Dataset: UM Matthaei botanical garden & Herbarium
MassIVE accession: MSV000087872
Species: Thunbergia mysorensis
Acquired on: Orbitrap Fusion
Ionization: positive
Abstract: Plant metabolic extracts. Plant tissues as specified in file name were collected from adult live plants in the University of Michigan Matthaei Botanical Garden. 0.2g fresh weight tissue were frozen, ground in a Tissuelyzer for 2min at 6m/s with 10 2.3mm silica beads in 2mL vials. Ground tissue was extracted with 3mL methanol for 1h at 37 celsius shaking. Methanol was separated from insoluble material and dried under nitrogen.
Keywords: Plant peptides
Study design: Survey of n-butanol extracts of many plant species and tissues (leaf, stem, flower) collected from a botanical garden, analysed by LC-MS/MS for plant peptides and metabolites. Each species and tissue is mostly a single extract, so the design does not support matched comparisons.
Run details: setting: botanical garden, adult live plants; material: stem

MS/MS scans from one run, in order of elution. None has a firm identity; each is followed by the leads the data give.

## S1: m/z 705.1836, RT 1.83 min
mz[89.918] = 16;
mz[310.195] = 17;
mz[423.080] = 136;
mz[543.131] = 797 C21H28NaO15+ loss of C6H10O5;
mz[705.184] = 999 C27H38NaO20+ (precursor)
Which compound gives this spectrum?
Ion C27H38NaO20+, likely [M+Na]+ of C27H38O20; structure open. A better scan would help confirm this. Confidence 0.90.

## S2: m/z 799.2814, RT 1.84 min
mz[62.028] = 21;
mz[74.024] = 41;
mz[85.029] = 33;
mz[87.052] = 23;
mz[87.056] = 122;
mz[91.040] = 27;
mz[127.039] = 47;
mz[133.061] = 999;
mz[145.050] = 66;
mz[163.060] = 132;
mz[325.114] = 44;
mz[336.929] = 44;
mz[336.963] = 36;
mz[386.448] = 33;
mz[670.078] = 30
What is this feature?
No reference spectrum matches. Formula: undetermined. By mass alone: 145.050 C6H9O4+, 87.056 C3H7N2O+.

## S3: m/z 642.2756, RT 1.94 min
mz[93.034] = 25;
mz[121.065] = 33;
mz[149.059] = 79 C9H9O2+;
mz[153.091] = 37;
mz[177.054] = 122 C10H9O3+;
mz[181.086] = 161 C10H13O3+;
mz[209.080] = 999 C11H13O4+
Best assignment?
Ion C30H44NO14+, likely [M+NH4]+ of C30H40O14; structure open. Confidence 0.90.

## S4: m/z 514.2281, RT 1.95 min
mz[120.081] = 111;
mz[121.065] = 490 C8H9O+;
mz[123.044] = 68 C7H7O2+;
mz[138.091] = 331;
mz[155.070] = 203 C8H11O3+;
mz[156.076] = 58;
mz[166.086] = 265 C9H12NO2+;
mz[181.085] = 49 C10H13O3+;
mz[183.065] = 999 C9H11O4+;
mz[191.071] = 30;
mz[209.080] = 188 C11H13O4+;
mz[225.075] = 30;
mz[243.087] = 62 C11H15O6+;
mz[351.200] = 31;
mz[403.137] = 36
Annotation?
Tentative composition C24H36NO11+. Confidence 0.82.

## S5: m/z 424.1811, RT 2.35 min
mz[55.960] = 22;
mz[85.029] = 48 C4H5O2+;
mz[133.029] = 36;
mz[149.060] = 37;
mz[165.054] = 152 C9H9O3+;
mz[167.070] = 140 C9H11O3+;
mz[177.054] = 559 C10H9O3+;
mz[184.851] = 28;
mz[191.071] = 30;
mz[197.081] = 704 C10H13O4+;
mz[209.081] = 999 C11H13O4+;
mz[227.091] = 339 C11H15O5+ loss of C6H15NO6;
mz[336.923] = 49;
mz[336.960] = 82;
mz[337.081] = 29;
mz[420.495] = 34
What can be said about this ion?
Ion C17H30NO11+, likely [M+NH4]+ of C17H26O11; structure open. Confidence 1.00.
Possible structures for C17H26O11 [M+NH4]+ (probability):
  0.10 COc1cc(C(O)C(O)CO)cc(OC)c1OC1OC(CO)C(O)C(O)C1O
  0.90 something else

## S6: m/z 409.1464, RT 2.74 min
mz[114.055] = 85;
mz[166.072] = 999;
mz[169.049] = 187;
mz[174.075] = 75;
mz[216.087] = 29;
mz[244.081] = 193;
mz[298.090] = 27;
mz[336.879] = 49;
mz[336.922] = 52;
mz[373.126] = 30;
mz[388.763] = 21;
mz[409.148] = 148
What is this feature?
Tentative composition C18H26NaO9+. A better scan would help confirm this. Much of the strong signal is not assigned to this ion.

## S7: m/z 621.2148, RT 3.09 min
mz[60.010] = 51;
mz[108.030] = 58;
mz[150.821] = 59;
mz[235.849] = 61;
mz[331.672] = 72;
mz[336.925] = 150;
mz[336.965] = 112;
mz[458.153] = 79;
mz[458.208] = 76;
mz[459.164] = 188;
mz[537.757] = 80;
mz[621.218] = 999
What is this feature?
Tentative composition C28H38NaO14+.

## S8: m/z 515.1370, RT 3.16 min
mz[52.044] = 38;
mz[58.981] = 38;
mz[107.972] = 49;
mz[301.702] = 48;
mz[317.083] = 976 C11H18NaO9+ loss of C9H10O5;
mz[336.891] = 79;
mz[336.926] = 128;
mz[336.971] = 52;
mz[392.656] = 62;
mz[471.143] = 74;
mz[515.136] = 999 C20H28NaO14+ (precursor)
What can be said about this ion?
Tentative composition C20H28NaO14+. Confidence 0.76.

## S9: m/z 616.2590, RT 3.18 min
mz[97.029] = 104 C5H5O2+;
mz[125.097] = 62 C8H13O+;
mz[167.070] = 360 C9H11O3+;
mz[205.086] = 432 C12H13O3+;
mz[217.086] = 206 C13H13O3+;
mz[235.097] = 113 C13H15O4+;
mz[247.096] = 114 C14H15O4+;
mz[265.107] = 213 C14H17O5+;
mz[319.097] = 70 C20H15O4+;
mz[330.109] = 423 C18H18O6+•;
mz[331.118] = 79 C18H19O6+;
mz[339.124] = 76;
mz[343.116] = 83;
mz[351.120] = 127;
mz[371.148] = 171;
mz[383.149] = 999;
mz[401.159] = 592;
mz[544.434] = 61
Identity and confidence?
Ion C28H42NO14+, likely [M+NH4]+ of C28H38O14; structure open. Class: Lignan glycosides. Confidence 0.96.

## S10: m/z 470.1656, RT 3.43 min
mz[121.128] = 42;
mz[123.044] = 335 C7H7O2+;
mz[139.039] = 619 C7H7O3+;
mz[147.044] = 57 C9H7O2+;
mz[165.054] = 214 C9H9O3+;
mz[273.077] = 37;
mz[291.086] = 999 C15H15O6+ loss of C6H13NO5;
mz[295.300] = 42;
mz[330.844] = 36;
mz[336.956] = 55;
mz[336.989] = 45;
mz[354.175] = 37;
mz[363.168] = 45;
mz[470.171] = 351 C21H28NO11+ (precursor)
Identity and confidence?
Tentatively Catechin 7-O-glucopyranoside, OCC1OC(Oc2cc(O)c3c(c2)OC(c2ccc(O)c(O)c2)C(O)C3)C(O)C(O)C1O or a related isomer (C21H24O11, [M+NH4]+). Class: Flavonoids. Confidence 0.53.
Possible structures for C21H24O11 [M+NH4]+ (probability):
  0.38 Catechin 7-O-glucopyranoside, OCC1OC(Oc2cc(O)c3c(c2)OC(c2ccc(O)c(O)c2)C(O)C3)C(O)C(O)C1O
  0.11 Catechin 3-O-glucose, OCC1OC(OC2Cc3c(O)cc(O)cc3OC2c2ccc(O)c(O)c2)C(O)C(O)C1O
  0.10 Catechin-5-O-glucoside, OCC1OC(Oc2cc(O)cc3c2CC(O)C(c2ccc(O)c(O)c2)O3)C(O)C(O)C1O
  0.04 Catechin 3'-glucoside, OCC1OC(Oc2cc(C3Oc4cc(O)cc(O)c4CC3O)ccc2O)C(O)C(O)C1O
  0.04 Catechin 4'-O-glucopyranoside, OCC1OC(Oc2ccc(C3Oc4cc(O)cc(O)c4CC3O)cc2O)C(O)C(O)C1O
  0.33 something else

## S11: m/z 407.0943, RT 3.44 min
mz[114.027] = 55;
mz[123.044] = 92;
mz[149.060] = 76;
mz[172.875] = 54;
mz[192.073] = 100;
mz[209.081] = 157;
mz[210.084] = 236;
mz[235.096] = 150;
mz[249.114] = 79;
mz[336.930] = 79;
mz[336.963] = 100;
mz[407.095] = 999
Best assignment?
Tentative composition C17H20NaO10+. This ion alone may not settle the call.

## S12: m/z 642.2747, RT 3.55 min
mz[93.034] = 29;
mz[149.060] = 80 C9H9O2+;
mz[153.091] = 40 C9H13O2+;
mz[177.054] = 132 C10H9O3+;
mz[181.086] = 146 C10H13O3+;
mz[209.080] = 999 C11H13O4+
Best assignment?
Ion C30H44NO14+, likely [M+NH4]+ of C30H40O14; structure open. Confidence 0.90.

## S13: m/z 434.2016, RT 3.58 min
mz[57.034] = 48 C3H5O+;
mz[75.045] = 67 C3H7O2+;
mz[85.029] = 47 C4H5O2+;
mz[119.049] = 24;
mz[121.065] = 20;
mz[127.039] = 21;
mz[131.049] = 587 C9H7O+;
mz[137.059] = 51 C8H9O2+;
mz[148.051] = 45;
mz[151.075] = 63 C9H11O2+;
mz[161.060] = 47 C10H9O2+;
mz[163.075] = 999 C10H11O2+;
mz[166.062] = 53;
mz[179.070] = 81 C10H11O3+;
mz[181.086] = 477 C10H13O3+;
mz[219.102] = 35;
mz[237.112] = 157 C13H17O4+ loss of C6H15NO6;
mz[255.122] = 608 C13H19O5+ loss of C6H13NO5
Identity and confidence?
Tentatively COc1cc(C=CCO)ccc1OC(CO)COC1OC(CO)C(O)C(O)C1O or a related isomer (C19H28O10, [M+NH4]+). Confidence 0.52.
Possible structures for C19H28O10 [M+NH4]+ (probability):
  0.28 COc1cc(C=CCO)ccc1OC(CO)COC1OC(CO)C(O)C(O)C1O
  0.13 COc1cc(C=CCOC(CO)COC2OC(CO)C(O)C(O)C2O)ccc1O
  0.59 something else

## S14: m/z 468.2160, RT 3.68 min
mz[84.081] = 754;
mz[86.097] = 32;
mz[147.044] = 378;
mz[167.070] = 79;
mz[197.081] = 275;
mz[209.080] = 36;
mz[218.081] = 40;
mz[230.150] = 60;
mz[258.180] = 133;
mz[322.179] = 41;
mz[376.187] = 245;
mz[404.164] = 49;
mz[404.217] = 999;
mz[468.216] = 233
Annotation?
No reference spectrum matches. Candidate ion formulas, none certain: C22H34N3O6S+ 0.29. By mass alone: 84.081 C5H10N+.

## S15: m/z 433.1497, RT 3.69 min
mz[107.049] = 44 C7H7O+;
mz[123.045] = 23;
mz[127.039] = 160 C6H7O3+;
mz[155.069] = 31;
mz[161.060] = 40 C10H9O2+;
mz[167.070] = 457 C9H11O3+;
mz[181.049] = 999 C9H9O4+;
mz[183.065] = 93 C9H11O4+;
mz[189.054] = 26;
mz[193.086] = 80 C11H13O3+;
mz[221.080] = 765 C12H13O4+;
mz[233.080] = 21;
mz[249.075] = 395 C13H13O5+ loss of C9H12O4;
mz[313.070] = 22;
mz[325.107] = 23;
mz[373.128] = 27;
mz[403.138] = 995 C21H23O8+ loss of CH2O;
mz[433.153] = 85 C22H25O9+ (precursor)
Annotation?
Ion C22H25O9+, likely [M+H]+ of C22H24O9; structure open. Confidence 0.84.
Possible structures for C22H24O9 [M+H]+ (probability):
  0.18 C=C(C(=O)c1cc(OC)c(O)c(OC)c1)C(CO)C(=O)c1cc(OC)c(O)c(OC)c1
  0.09 COc1cc(C2OC(=O)C3C(c4cc(OC)c(O)c(OC)c4)OCC23)cc(OC)c1O (in silico)
  0.73 something else

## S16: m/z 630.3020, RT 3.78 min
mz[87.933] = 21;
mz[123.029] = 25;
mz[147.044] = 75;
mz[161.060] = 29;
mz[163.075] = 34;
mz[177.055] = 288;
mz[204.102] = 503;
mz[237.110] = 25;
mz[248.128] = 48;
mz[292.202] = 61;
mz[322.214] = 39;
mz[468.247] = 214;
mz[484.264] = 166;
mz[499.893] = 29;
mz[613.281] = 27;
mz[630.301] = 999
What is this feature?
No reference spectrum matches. Candidate ion formulas, none certain: C28H50NNaO11P+ 0.09; C32H44N3O10+ 0.09.

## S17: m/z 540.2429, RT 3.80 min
mz[73.029] = 117 C3H5O2+;
mz[123.044] = 72 C7H7O2+;
mz[140.047] = 142 C7H8O3+•;
mz[141.054] = 244 C7H9O3+;
mz[149.060] = 35;
mz[151.075] = 104 C9H11O2+;
mz[155.070] = 999 C8H11O3+;
mz[167.070] = 88 C9H11O3+;
mz[173.080] = 34;
mz[177.054] = 72 C10H9O3+;
mz[181.086] = 32;
mz[191.070] = 32;
mz[195.065] = 305 C10H11O4+;
mz[209.080] = 218 C11H13O4+;
mz[227.091] = 365 C11H15O5+;
mz[251.092] = 129 C13H15O5+;
mz[387.142] = 195;
mz[419.168] = 135 C22H27O8+ loss of C4H11NO3
What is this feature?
Tentative composition C26H38NO11+. Confidence 0.65.

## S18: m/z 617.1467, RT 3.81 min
mz[167.070] = 128 C9H11O3+;
mz[205.085] = 138 C12H13O3+;
mz[206.089] = 90;
mz[331.113] = 115;
mz[377.062] = 45;
mz[384.151] = 211;
mz[401.160] = 50 C22H25O7+;
mz[402.163] = 102;
mz[467.091] = 46;
mz[479.094] = 307 C23H20NaO10+ loss of C4H10O5;
mz[491.095] = 68;
mz[497.105] = 255 C23H22NaO11+ loss of C4H8O4;
mz[509.105] = 221 C24H22NaO11+ loss of C3H8O4;
mz[527.112] = 176;
mz[563.112] = 144;
mz[581.126] = 338;
mz[599.135] = 999 C27H28NaO14+ loss of H2O;
mz[617.146] = 803 C27H30NaO15+ (precursor)
Which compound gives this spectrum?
[M+Na]+ of C27H30O15, probably Vicenin 2, O=c1cc(-c2ccc(O)cc2)oc2c(C3OC(CO)C(O)C(O)C3O)c(O)c(C3OC(CO)C(O)C(O)C3O)c(O)c12. Class: Flavonoids. Confidence 0.79.
Possible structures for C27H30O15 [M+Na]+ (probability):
  0.79 Vicenin 2, O=c1cc(-c2ccc(O)cc2)oc2c(C3OC(CO)C(O)C(O)C3O)c(O)c(C3OC(CO)C(O)C(O)C3O)c(O)c12
  0.04 O=c1c(-c2ccc(O)cc2)coc2c(C3OC(CO)C(O)C(O)C3O)c(O)c(C3OC(CO)C(O)C(O)C3O)c(O)c12
  0.17 something else

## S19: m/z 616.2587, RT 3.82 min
mz[167.070] = 534 C9H11O3+;
mz[173.059] = 163 C11H9O2+;
mz[205.086] = 798 C12H13O3+;
mz[217.085] = 295 C13H13O3+;
mz[219.101] = 87 C13H15O3+;
mz[229.086] = 79 C14H13O3+;
mz[235.096] = 188 C13H15O4+;
mz[247.097] = 157 C14H15O4+;
mz[265.107] = 174 C14H17O5+;
mz[323.128] = 121 C20H19O4+;
mz[330.109] = 633 C18H18O6+•;
mz[331.118] = 125 C18H19O6+;
mz[339.122] = 132;
mz[351.122] = 196;
mz[369.132] = 89;
mz[371.149] = 145;
mz[383.148] = 999;
mz[401.159] = 491
Identity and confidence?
Ion C28H42NO14+, likely [M+NH4]+ of C28H38O14; structure open. Class: Lignan glycosides. Confidence 0.97.

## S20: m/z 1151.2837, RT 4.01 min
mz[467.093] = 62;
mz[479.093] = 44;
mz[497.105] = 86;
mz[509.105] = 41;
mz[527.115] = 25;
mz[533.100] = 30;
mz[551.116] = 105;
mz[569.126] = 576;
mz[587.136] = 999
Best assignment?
The ion is C52H56NaO28+. Much of the strong signal is not assigned to this ion.

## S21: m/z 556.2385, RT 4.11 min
mz[119.049] = 235 C8H7O+;
mz[131.049] = 221 C9H7O+;
mz[137.060] = 999 C8H9O2+;
mz[147.044] = 170 C9H7O2+;
mz[149.059] = 76 C9H9O2+;
mz[151.075] = 349 C9H11O2+;
mz[161.059] = 406 C10H9O2+;
mz[163.075] = 751 C10H11O2+;
mz[175.075] = 402 C11H11O2+;
mz[179.070] = 466 C10H11O3+;
mz[187.075] = 187 C12H11O2+;
mz[193.086] = 150 C11H13O3+;
mz[205.086] = 173 C12H13O3+;
mz[217.086] = 67 C13H13O3+;
mz[279.101] = 94 C18H15O3+;
mz[309.112] = 327;
mz[311.127] = 203;
mz[341.138] = 109
Annotation?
Tentatively COc1cc(C(OC2OC(CO)C(O)C(O)C2O)C(CO)Oc2ccc(C=CCO)cc2OC)ccc1O or a related isomer (C26H34O12, [M+NH4]+). Confidence 0.53.
Possible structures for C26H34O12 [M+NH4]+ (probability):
  0.30 Citrusin A, COc1cc(C=CCO)ccc1OC(CO)C(O)c1ccc(OC2OC(CO)C(O)C(O)C2O)c(OC)c1
  0.13 COc1ccc(C(OC2OC(CO)C(O)C(O)C2O)C(CO)Oc2ccc(C=CCO)cc2OC)cc1O
  0.11 COc1cc(C(OC2OC(CO)C(O)C(O)C2O)C(CO)Oc2ccc(C=CCO)cc2OC)ccc1O
  0.07 COc1cc(C(O)C(CO)Oc2ccc(C=CCOC3OC(CO)C(O)C(O)C3O)cc2OC)ccc1O
  0.07 COc1cc(C(O)C(COC2OC(CO)C(O)C(O)C2O)Oc2ccc(C=CCO)cc2OC)ccc1O
  0.32 something else

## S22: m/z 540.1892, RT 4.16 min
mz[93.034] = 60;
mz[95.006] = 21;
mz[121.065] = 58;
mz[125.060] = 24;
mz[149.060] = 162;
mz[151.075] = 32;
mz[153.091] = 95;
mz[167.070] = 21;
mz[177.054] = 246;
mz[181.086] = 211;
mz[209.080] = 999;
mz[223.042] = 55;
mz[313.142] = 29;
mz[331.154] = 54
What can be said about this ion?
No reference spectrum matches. Formula: undetermined. By mass alone: 121.065 C8H9O+, 93.034 C6H5O+.

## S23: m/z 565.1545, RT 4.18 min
mz[325.070] = 519 C18H13O6+;
mz[337.070] = 368 C19H13O6+;
mz[349.070] = 313;
mz[379.081] = 999;
mz[391.081] = 404;
mz[397.091] = 700 C21H17O8+ loss of C5H12O6;
mz[409.091] = 736;
mz[421.091] = 291 C23H17O8+ loss of C3H12O6;
mz[427.102] = 632 C22H19O9+ loss of C4H10O5;
mz[439.102] = 268 C23H19O9+ loss of C3H10O5;
mz[445.109] = 261;
mz[451.101] = 335 C24H19O9+ loss of C2H10O5;
mz[457.111] = 336 C23H21O10+ loss of C3H8O4;
mz[469.112] = 410 C24H21O10+ loss of C2H8O4;
mz[481.112] = 328 C25H21O10+ loss of CH8O4;
mz[493.112] = 334 C26H21O10+ loss of H8O4;
mz[511.123] = 493 C26H23O11+ loss of 3 H2O;
mz[529.134] = 391 C26H25O12+ loss of 2 H2O
What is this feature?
The ion is C26H29O14+. Class: Flavonoids. Confidence 1.00.

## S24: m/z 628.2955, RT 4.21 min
mz[85.029] = 28;
mz[233.116] = 29;
mz[249.112] = 999 C14H17O4+;
mz[251.128] = 39;
mz[267.122] = 46 C14H19O5+;
mz[303.050] = 125 C15H11O7+;
mz[304.053] = 130;
mz[466.108] = 31
Identity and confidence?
Tentative composition C30H46NO13+. A better scan would help confirm this. Confidence 0.79.

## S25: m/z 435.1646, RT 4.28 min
mz[167.070] = 693 C9H11O3+;
mz[181.049] = 677 C9H9O4+;
mz[187.074] = 80 C12H11O2+;
mz[205.085] = 75 C12H13O3+;
mz[219.101] = 56 C13H15O3+;
mz[221.080] = 205 C12H13O4+;
mz[233.080] = 999 C13H13O4+;
mz[235.096] = 73 C13H15O4+;
mz[245.079] = 66;
mz[251.090] = 116 C13H15O5+ loss of C9H12O4;
mz[263.091] = 175 C14H15O5+ loss of C8H12O4;
mz[303.049] = 67 C15H11O7+ loss of C7H16O2;
mz[339.123] = 53 C20H19O5+ loss of C2H8O4;
mz[355.115] = 60;
mz[367.117] = 75 C21H19O6+ loss of CH8O3;
mz[387.142] = 104;
mz[399.143] = 84 C22H23O7+ loss of 2 H2O;
mz[417.153] = 702 C22H25O8+ loss of H2O
Identity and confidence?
Tentatively Ciwujiatone, COc1cc(C(=O)C2COC(c3cc(OC)c(O)c(OC)c3)C2CO)cc(OC)c1O or a related isomer (C22H26O9, [M+H]+). Class: Furanoid lignans. Confidence 0.52.
Possible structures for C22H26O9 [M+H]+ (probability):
  0.38 Ciwujiatone, COc1cc(C(=O)C2COC(c3cc(OC)c(O)c(OC)c3)C2CO)cc(OC)c1O
  0.03 COc1cc(C2OCC3C2COC3(O)c2cc(OC)c(O)c(OC)c2)cc(OC)c1O (in silico)
  0.59 something else
